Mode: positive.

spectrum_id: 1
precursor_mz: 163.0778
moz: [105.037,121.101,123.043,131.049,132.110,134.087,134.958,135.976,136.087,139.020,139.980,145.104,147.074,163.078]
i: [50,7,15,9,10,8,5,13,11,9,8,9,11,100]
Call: Best ion formula, uncertain: C10H11O2+. A better scan would help confirm this. Retention 233 s.

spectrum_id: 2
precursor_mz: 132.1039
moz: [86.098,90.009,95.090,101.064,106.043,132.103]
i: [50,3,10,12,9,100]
assignment: ["C5H12N+ (loss of CH2O2)",null,null,null,null,"C6H14NO2+ precursor"]
Call: C6H14NO2+; most likely C6H13NO2 as [M+H]+. No structure assigned. Class: Carboxylic acids and derivatives. Retention 233 s.
Chance of each structure for C6H13NO2 [M+H]+: 0.14 Leucine, CC(C)CC(N)C(=O)O; 0.04 Isoleucine, CCC(C)C(N)C(=O)O; 0.82 other

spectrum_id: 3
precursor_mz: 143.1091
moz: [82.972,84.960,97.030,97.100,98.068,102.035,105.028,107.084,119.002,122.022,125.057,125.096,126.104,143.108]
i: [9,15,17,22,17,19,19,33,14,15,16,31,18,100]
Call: The ion is C8H15O2+. A better scan would help confirm this. Retention 268 s.

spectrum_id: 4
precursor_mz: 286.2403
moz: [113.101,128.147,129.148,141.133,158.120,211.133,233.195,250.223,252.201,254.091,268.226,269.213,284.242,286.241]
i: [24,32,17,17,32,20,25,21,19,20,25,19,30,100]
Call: Best ion formula, uncertain: C16H32NO3+. Much of the strong signal is not assigned to this ion. Retention 227 s.

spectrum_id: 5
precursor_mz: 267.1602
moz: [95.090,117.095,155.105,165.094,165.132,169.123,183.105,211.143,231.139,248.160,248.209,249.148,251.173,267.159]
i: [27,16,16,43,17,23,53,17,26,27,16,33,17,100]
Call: The ion is C15H23O4+. Retention 223 s.

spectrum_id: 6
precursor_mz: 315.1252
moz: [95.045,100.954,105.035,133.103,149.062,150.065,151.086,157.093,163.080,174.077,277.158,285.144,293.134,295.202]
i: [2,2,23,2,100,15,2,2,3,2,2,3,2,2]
assignment: [null,null,"C7H5O+",null,"C9H9O2+ (loss of C9H10O3)",null,null,null,null,null,null,null,null,null]
Call: Tentatively Diethylene glycol dibenzoate, O=C(OCCOCCOC(=O)c1ccccc1)c1ccccc1 or a related isomer (C18H18O5, [M+H]+). A better scan would help confirm this. Retention 236 s.
Chance of each structure for C18H18O5 [M+H]+: 0.31 Diethylene glycol dibenzoate, O=C(OCCOCCOC(=O)c1ccccc1)c1ccccc1; 0.69 other

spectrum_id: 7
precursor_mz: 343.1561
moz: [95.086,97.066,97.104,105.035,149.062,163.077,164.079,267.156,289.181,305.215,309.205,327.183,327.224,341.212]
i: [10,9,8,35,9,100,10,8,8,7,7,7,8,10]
assignment: ["C7H11+","C6H9O+",null,"C7H5O+","C9H9O2+ (loss of C11H14O3)","C10H11O2+ (loss of C10H12O3)",null,null,null,null,null,null,null,null]
Call: [M+H]+ of C20H22O5; probably Di(propylene glycol) dibenzoate, CC(COCC(C)OC(=O)c1ccccc1)OC(=O)c1ccccc1 or a near isomer. Retention 258 s.
Chance of each structure for C20H22O5 [M+H]+: 0.43 Di(propylene glycol) dibenzoate, CC(COCC(C)OC(=O)c1ccccc1)OC(=O)c1ccccc1; 0.06 2-(2-benzoyloxypropoxy)propyl benzoate, CC(COC(=O)c1ccccc1)OCC(C)OC(=O)c1ccccc1; 0.05 3-(3-benzoyloxypropoxy)propyl benzoate, O=C(OCCCOCCCOC(=O)c1ccccc1)c1ccccc1; 0.46 other

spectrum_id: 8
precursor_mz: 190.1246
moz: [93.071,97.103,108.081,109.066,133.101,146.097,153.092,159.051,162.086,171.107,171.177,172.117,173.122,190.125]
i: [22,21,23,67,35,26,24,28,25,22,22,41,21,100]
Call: Best ion formula, uncertain: C12H16NO+. Retention 265 s.

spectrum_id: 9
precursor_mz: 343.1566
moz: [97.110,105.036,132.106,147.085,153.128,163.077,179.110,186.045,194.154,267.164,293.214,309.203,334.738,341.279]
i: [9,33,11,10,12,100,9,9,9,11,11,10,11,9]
assignment: [null,"C7H5O+",null,null,"C10H17O+ (loss of C10H6O4)","C10H11O2+ (loss of C10H12O3)",null,null,null,null,null,null,null,null]
Call: Tentatively Di(propylene glycol) dibenzoate, CC(COCC(C)OC(=O)c1ccccc1)OC(=O)c1ccccc1 or a related isomer (C20H22O5, [M+H]+). Retention 256 s.
Chance of each structure for C20H22O5 [M+H]+: 0.43 Di(propylene glycol) dibenzoate, CC(COCC(C)OC(=O)c1ccccc1)OC(=O)c1ccccc1; 0.07 2-(2-benzoyloxypropoxy)propyl benzoate, CC(COC(=O)c1ccccc1)OCC(C)OC(=O)c1ccccc1; 0.06 3-(3-benzoyloxypropoxy)propyl benzoate, O=C(OCCCOCCCOC(=O)c1ccccc1)c1ccccc1; 0.44 other

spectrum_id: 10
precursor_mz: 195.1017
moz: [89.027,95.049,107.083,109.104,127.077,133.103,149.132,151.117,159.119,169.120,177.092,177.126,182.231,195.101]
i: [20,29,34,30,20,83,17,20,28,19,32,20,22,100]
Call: Best ion formula, uncertain: C11H15O3+. Much of the strong signal is not assigned to this ion. Retention 226 s.

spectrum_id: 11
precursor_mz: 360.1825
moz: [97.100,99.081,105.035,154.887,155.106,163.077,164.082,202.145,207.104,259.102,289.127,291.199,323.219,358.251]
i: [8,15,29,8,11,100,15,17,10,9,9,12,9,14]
assignment: ["C7H13+","C6H11O+","C7H5O+",null,"C9H15O2+","C10H11O2+ (loss of C10H15NO3)",null,"C10H20NO3+ (loss of C10H6O2)","C12H15O3+ (loss of C8H11NO2)",null,"C20H17O2+ (loss of H9NO3)",null,null,null]
Call: Best ion formula, uncertain: C20H26NO5+. Retention 264 s.
Chance of each structure for C20H22O5 [M+NH4]+: 0.30 Di(propylene glycol) dibenzoate, CC(COCC(C)OC(=O)c1ccccc1)OC(=O)c1ccccc1; 0.70 other

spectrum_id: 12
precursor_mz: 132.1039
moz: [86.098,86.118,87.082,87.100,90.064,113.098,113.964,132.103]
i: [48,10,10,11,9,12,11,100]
assignment: ["C5H12N+ (loss of CH2O2)",null,"C5H11O+ (loss of CH3NO)",null,null,null,null,"C6H14NO2+ precursor"]
Call: C6H14NO2+; most likely C6H13NO2 as [M+H]+. No structure assigned. A better scan would help confirm this. Retention 257 s.
Chance of each structure for C6H13NO2 [M+H]+: 0.30 Leucine, CC(C)CC(N)C(=O)O; 0.04 Isoleucine, CCC(C)C(N)C(=O)O; 0.66 other

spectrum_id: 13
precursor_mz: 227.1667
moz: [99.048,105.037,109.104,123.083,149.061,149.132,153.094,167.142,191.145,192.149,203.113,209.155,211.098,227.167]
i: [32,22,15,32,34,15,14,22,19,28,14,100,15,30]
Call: Best ion formula, uncertain: C13H23O3+. Retention 248 s.

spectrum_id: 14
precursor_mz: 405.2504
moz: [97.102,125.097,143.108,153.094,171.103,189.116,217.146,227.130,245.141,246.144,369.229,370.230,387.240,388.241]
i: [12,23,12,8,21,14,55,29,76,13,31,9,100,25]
assignment: ["C7H13+","C8H13O+","C8H15O2+","C9H13O2+","C9H15O3+",null,"C11H21O4+ (loss of C9H16O4)","C12H19O4+ (loss of C8H18O4)","C12H21O5+ (loss of C8H16O3)",null,"C20H33O6+ (loss of 2 H2O)",null,"C20H35O7+ (loss of H2O)",null]
Call: Best ion formula, uncertain: C20H37O8+. Retention 249 s.

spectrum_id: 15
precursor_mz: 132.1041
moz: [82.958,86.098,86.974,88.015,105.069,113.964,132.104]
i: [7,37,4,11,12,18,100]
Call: The ion is C6H14NO2+. A better scan would help confirm this. Retention 269 s.

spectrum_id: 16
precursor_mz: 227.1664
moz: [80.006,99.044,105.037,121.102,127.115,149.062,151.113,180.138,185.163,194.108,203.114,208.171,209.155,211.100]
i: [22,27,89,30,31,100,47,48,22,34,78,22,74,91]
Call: Best ion formula, uncertain: C13H23O3+. A better scan would help confirm this. Much of the strong signal is not assigned to this ion. Retention 254 s.

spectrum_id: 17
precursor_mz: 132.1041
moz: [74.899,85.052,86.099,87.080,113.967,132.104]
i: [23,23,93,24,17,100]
assignment: [null,null,"C5H12N+ (loss of CH2O2)","C5H11O+ (loss of CH3NO)",null,"C6H14NO2+ precursor"]
Call: C6H14NO2+; most likely C6H13NO2 as [M+H]+. No structure assigned. A better scan would help confirm this. Retention 229 s.
Chance of each structure for C6H13NO2 [M+H]+: 0.19 Leucine, CC(C)CC(N)C(=O)O; 0.04 Isoleucine, CCC(C)C(N)C(=O)O; 0.77 other

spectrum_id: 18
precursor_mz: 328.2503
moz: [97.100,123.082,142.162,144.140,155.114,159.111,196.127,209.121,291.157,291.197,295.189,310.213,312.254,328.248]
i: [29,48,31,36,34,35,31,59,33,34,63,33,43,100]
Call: Best ion formula, uncertain: C18H34NO4+. Another ion of the same compound would help confirm this. Retention 232 s.

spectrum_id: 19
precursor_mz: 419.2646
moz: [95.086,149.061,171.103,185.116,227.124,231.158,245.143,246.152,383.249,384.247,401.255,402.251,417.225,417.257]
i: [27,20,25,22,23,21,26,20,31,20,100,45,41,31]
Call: Losses from the precursor: H2O to 401.255. Retention 268 s.

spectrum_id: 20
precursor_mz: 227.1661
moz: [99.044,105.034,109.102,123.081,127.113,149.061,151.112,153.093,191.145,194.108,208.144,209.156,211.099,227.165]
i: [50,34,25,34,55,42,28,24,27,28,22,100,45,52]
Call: The ion is C13H23O3+. Retention 249 s.

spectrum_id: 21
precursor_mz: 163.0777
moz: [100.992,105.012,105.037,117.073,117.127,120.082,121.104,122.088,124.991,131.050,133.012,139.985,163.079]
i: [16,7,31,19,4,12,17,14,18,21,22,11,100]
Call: Losses from the precursor: CH2O2 to 117.073. Retention 226 s.

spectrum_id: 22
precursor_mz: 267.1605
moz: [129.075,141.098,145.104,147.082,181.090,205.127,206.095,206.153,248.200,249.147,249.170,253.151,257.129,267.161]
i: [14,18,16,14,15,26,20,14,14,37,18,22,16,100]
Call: Best ion formula, uncertain: C15H23O4+. Much of the strong signal is not assigned to this ion. Retention 227 s.

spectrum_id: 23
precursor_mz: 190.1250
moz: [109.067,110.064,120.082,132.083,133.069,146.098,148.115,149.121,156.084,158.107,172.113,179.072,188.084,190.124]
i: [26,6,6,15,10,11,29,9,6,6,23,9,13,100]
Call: The ion is C12H16NO+. A better scan would help confirm this. Retention 264 s.

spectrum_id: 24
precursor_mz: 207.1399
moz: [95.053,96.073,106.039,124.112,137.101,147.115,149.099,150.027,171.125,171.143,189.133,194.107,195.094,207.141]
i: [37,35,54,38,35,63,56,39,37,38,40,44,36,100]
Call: Best ion formula, uncertain: C13H19O2+. A better scan would help confirm this. Much of the strong signal is not assigned to this ion. Retention 266 s.

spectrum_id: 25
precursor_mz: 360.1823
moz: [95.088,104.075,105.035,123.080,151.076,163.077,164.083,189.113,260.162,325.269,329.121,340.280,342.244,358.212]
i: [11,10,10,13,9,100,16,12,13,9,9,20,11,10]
assignment: [null,null,"C7H5O+","C8H11O+","C9H11O2+","C10H11O2+ (loss of C10H15NO3)",null,"C9H17O4+ (loss of C11H9NO)",null,null,null,null,null,null]
Call: Best ion formula, uncertain: C20H26NO5+. A better scan would help confirm this. Retention 267 s.

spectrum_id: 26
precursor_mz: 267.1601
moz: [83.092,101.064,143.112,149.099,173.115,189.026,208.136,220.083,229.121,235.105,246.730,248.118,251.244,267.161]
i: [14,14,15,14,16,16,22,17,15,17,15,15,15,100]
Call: The ion is C15H23O4+. A better scan would help confirm this. Much of the strong signal is not assigned to this ion. Retention 229 s.

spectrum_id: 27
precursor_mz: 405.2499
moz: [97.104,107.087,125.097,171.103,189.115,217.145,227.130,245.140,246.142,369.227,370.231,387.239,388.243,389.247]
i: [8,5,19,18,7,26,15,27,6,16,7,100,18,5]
assignment: [null,"C8H11+","C8H13O+","C9H15O3+","C9H17O4+","C11H21O4+ (loss of C9H16O4)","C12H19O4+ (loss of C8H18O4)","C12H21O5+ (loss of C8H16O3)",null,"C20H33O6+ (loss of 2 H2O)",null,"C20H35O7+ (loss of H2O)",null,null]
Call: Best ion formula, uncertain: C20H37O8+. Retention 251 s.

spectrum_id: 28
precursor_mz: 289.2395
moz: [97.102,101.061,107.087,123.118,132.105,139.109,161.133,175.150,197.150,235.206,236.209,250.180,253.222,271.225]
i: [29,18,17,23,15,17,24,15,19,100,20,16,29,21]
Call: Best ion formula, uncertain: C16H33O4+. Retention 266 s.

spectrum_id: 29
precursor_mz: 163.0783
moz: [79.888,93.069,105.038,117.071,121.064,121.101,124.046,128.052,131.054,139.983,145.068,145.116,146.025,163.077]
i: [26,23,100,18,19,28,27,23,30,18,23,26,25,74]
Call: Best ion formula, uncertain: C10H11O2+. A better scan would help confirm this. Much of the strong signal is not assigned to this ion. Retention 229 s.

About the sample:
Species: Homo sapiens
Mass spectrometer: maXis
Preparation in this study: Swab samples, reversed-phase C18 column, positive ion mode LC-MS on a maXis qTOF instrument.
Method: C18 column, positive mode, maXis
Material: swab, mouth
Dataset: Surferbiome Morocco
